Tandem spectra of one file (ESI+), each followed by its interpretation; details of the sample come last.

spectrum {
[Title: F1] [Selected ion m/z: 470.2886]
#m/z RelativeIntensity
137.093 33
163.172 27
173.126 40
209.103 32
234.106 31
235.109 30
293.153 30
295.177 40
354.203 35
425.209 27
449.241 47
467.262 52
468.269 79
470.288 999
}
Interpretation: Best ion formula, uncertain: C26H41NNaO5+. Another ion of the same compound would help confirm this. Retention 3.5 min.

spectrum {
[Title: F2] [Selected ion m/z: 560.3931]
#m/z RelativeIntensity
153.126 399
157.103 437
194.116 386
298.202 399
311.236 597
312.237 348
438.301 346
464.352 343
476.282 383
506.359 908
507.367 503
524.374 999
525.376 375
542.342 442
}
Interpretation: Best ion formula, uncertain: C33H54NO6+. Retention 4.4 min.
Peak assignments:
  153.126 = C10H17O+
  194.116 = C11H16NO2+
  298.202 = C16H28NO4+
  311.236 = C22H31O+
  464.352 = C31H46NO2+ (loss of C2H8O4)
  506.359 = C33H48NO3+ (loss of 3 H2O)
  507.367 = C30H51O6+ (loss of C3H3N)
  524.374 = C33H50NO4+ (loss of 2 H2O)

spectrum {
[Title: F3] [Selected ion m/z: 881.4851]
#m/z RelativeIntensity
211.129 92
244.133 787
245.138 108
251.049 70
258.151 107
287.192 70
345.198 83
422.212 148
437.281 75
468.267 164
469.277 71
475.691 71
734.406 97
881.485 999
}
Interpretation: Best ion formula, uncertain: C46H69N6O9S+. Retention 4.9 min.
Chance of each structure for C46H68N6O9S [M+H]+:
  Carriebowmide, CCCC1NC(=O)C(C)NC(=O)C(CC(C)C)N(C)C(=O)C(Cc2ccccc2)NC(=O)C(CC[S+](C)[O-])NC(=O)C(Cc2ccccc2)N(C)C(=O)C(C(C)C)OC(=O)C1C 0.35
  something else 0.65
Peak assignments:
  244.133 = C15H18NO2+
  287.192 = C13H27N4OS+
  881.485 = C46H69N6O9S+ precursor

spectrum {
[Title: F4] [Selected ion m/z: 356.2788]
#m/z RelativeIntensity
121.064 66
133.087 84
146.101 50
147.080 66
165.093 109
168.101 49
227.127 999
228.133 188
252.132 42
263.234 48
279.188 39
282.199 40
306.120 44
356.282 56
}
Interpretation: [M+NH4]+ of C20H34O4, probably CC(C)(C)CC(C)(C)c1ccc(OCCOCCOCCO)cc1. Retention 5.5 min.
Chance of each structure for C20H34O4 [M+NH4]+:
  CC(C)(C)CC(C)(C)c1ccc(OCCOCCOCCO)cc1 0.71
  something else 0.29
Peak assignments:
  121.064 = C8H9O+
  147.080 = C10H11O+
  168.101 = C9H14NO2+
  227.127 = C12H19O4+ from *c1ccc(OCCOCCOCCO)cc1
  356.282 = C20H38NO4+ precursor

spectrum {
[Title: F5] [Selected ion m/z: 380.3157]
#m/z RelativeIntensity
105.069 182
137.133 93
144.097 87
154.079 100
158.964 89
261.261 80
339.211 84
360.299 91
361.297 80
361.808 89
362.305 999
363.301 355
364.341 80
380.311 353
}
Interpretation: Best ion formula, uncertain: C23H42NO3+. Retention 5.9 min.
Peak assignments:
  105.069 = C8H9+
  137.133 = C10H17+
  362.305 = C23H40NO2+ (loss of H2O)
  380.311 = C23H42NO3+ precursor

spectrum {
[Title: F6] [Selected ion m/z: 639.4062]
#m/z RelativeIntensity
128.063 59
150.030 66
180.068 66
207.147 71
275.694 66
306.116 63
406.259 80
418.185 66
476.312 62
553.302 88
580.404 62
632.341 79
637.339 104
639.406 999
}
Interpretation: Best ion formula, uncertain: C33H60NaO10+. Another ion of the same compound would help confirm this. Retention 6.2 min.

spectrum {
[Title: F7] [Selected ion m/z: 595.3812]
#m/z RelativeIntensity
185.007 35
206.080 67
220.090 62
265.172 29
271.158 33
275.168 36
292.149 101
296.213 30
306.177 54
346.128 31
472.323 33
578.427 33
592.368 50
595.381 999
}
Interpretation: Tentatively CCCCCCCCCc1ccc(OCCOCCOCCOCCOCCOCCOCCOCCO)cc1 (C31H56O9, [M+Na]+). Another ion of the same compound would help confirm this. Retention 6.3 min.

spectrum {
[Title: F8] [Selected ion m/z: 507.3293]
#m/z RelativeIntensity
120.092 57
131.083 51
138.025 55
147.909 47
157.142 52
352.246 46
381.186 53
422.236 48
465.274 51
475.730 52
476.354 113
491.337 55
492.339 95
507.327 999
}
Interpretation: Best ion formula, uncertain: C29H47O7+. A better scan would help confirm this. Retention 6.3 min.

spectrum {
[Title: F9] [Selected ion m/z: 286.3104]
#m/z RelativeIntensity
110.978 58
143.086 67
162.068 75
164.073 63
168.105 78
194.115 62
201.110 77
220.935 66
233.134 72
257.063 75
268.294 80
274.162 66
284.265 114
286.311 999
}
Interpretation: Best ion formula, uncertain: C18H40NO+. A better scan would help confirm this. Retention 6.5 min.

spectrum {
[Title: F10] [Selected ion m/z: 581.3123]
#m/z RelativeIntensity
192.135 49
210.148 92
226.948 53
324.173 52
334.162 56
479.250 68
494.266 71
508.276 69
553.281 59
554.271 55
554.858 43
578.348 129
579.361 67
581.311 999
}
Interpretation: Likely formula C35H40N4O4 ([M+H]+, ion C35H41N4O4+). A better scan would help confirm this. Retention 7.2 min.
Peak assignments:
  192.135 = C7H18N3O3+
  210.148 = C12H20NO2+
  334.162 = C25H20N+
  494.266 = C33H36NO3+ (loss of C2H5N3O)
  553.281 = C33H37N4O4+ (loss of C2H4)
  581.311 = C35H41N4O4+ precursor

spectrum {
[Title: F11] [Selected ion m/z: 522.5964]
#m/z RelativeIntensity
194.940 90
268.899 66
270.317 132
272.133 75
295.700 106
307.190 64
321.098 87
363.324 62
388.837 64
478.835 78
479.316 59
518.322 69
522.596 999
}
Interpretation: Best ion formula, uncertain: C36H76N+. A better scan would help confirm this. Retention 9.1 min.

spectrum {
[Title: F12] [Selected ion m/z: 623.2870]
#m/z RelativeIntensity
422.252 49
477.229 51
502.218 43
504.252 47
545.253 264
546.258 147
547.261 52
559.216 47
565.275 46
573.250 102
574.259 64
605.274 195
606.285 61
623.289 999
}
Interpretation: Likely formula C36H38N4O6 ([M+H]+, ion C36H39N4O6+). A better scan would help confirm this. Retention 9.2 min.
Peak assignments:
  477.229 = C30H29N4O2+
  545.253 = C34H33N4O3+ (loss of C2H6O3)
  559.216 = C35H31N2O5+ (loss of CH8N2O)
  573.250 = C35H33N4O4+ (loss of CH6O2)
  605.274 = C36H37N4O5+ (loss of H2O)
  623.289 = C36H39N4O6+ precursor

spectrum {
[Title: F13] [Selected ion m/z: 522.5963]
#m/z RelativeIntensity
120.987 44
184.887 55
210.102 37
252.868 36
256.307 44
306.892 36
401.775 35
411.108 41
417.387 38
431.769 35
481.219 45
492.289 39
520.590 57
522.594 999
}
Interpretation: Best ion formula, uncertain: C36H76N+. A better scan would help confirm this. Retention 9.6 min.

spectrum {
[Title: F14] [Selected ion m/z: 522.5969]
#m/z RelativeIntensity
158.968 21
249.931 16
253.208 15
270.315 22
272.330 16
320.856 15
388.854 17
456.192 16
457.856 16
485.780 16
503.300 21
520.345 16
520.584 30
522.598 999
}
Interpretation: Best ion formula, uncertain: C36H76N+. Retention 10.1 min.

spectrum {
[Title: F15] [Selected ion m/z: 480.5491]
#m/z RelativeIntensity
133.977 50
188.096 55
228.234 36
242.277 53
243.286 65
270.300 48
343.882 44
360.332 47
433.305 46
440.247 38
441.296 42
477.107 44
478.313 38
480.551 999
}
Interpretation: Best ion formula, uncertain: C33H70N+. A better scan would help confirm this. Retention 10.2 min.

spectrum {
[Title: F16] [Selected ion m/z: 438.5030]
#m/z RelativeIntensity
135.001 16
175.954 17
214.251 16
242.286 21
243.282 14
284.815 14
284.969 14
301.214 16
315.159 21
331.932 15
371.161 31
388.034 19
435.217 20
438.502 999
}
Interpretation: Best ion formula, uncertain: C30H64N+. A better scan would help confirm this. Retention 10.6 min.

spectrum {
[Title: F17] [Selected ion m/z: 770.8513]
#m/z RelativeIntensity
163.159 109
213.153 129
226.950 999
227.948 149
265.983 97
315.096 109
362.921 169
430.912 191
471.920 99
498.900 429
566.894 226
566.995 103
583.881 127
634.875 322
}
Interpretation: Reads as salt cluster ion (C11H7O18F6Na10+). A better scan would help confirm this. Retention 10.6 min.

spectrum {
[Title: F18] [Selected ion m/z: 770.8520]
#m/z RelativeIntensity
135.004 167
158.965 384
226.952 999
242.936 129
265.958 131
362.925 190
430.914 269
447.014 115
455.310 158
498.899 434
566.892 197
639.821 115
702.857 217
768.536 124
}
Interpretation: Reads as salt cluster ion (C11H7O18F6Na10+). A better scan would help confirm this. Retention 10.9 min.

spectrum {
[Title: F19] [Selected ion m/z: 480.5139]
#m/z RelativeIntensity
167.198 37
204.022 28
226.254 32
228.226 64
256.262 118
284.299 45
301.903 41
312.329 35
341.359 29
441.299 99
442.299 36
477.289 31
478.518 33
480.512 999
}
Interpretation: Best ion formula, uncertain: C32H66NO+. Retention 10.9 min.

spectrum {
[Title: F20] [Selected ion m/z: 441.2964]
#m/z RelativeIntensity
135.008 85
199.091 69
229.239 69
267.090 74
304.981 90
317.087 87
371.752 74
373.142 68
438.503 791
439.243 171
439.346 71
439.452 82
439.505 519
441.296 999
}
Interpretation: Best ion formula, uncertain: C26H42NaO4+. A better scan would help confirm this. Retention 11.2 min.

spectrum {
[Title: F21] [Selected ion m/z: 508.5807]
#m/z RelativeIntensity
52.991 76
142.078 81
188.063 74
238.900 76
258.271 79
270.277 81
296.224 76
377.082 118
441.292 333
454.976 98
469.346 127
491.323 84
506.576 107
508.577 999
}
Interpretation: Best ion formula, uncertain: C35H74N+. A better scan would help confirm this. Retention 11.3 min.

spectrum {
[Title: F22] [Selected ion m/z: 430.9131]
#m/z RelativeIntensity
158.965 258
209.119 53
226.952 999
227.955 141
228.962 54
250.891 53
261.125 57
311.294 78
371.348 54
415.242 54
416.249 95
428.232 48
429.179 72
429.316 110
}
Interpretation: Reads as inorganic or metal-containing ion. Retention 11.5 min.

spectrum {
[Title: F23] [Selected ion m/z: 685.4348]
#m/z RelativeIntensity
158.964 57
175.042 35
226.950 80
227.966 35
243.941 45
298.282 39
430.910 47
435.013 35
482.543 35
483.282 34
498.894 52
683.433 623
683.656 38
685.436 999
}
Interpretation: Best ion formula, uncertain: C42H63NaO4P+. Another ion of the same compound would help confirm this. Retention 11.6 min.

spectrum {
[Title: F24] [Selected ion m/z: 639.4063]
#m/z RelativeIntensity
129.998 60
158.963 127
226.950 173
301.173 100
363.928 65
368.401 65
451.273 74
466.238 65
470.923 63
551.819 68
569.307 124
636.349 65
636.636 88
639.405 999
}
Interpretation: Best ion formula, uncertain: C33H60NaO10+. A better scan would help confirm this. Retention 11.6 min.

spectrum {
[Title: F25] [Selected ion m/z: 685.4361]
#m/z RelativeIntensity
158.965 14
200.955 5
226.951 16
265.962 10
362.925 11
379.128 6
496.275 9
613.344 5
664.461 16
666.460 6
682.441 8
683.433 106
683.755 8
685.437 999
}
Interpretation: Composition C42H63NaO4P+; not identified further. Another ion of the same compound would help confirm this. Retention 11.6 min.

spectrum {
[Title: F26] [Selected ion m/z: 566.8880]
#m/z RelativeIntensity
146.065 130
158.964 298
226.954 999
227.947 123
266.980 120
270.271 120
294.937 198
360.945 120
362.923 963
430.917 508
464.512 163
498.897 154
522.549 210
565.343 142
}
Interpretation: Reads as inorganic or metal-containing ion. A better scan would help confirm this. Retention 11.6 min.

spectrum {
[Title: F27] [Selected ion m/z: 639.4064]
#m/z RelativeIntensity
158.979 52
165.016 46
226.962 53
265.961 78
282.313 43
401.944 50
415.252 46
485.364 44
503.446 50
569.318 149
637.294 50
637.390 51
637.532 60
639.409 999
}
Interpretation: Best ion formula, uncertain: C33H60NaO10+. A better scan would help confirm this. Retention 11.6 min.

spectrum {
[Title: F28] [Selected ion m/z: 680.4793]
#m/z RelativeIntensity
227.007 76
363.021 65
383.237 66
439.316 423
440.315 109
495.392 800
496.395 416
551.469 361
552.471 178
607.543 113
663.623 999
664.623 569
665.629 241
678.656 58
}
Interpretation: Best ion formula, uncertain: C42H67NO4P+. A better scan would help confirm this. Retention 11.7 min.

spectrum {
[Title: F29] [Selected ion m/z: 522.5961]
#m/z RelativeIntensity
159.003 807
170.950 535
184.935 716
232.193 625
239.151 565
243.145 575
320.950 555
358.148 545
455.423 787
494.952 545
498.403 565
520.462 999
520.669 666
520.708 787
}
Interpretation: Best ion formula, uncertain: C36H76N+. Retention 11.7 min.

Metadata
Organism: Cyanobacteria
Instrument: maXis
Preparation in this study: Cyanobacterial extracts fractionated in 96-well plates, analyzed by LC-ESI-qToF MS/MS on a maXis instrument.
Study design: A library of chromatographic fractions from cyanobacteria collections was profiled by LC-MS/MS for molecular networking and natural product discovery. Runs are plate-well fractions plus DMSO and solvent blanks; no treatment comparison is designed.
Method: LC-ESI-qToF MS/MS, maXis
Data set: Cyanobacteria
MassIVE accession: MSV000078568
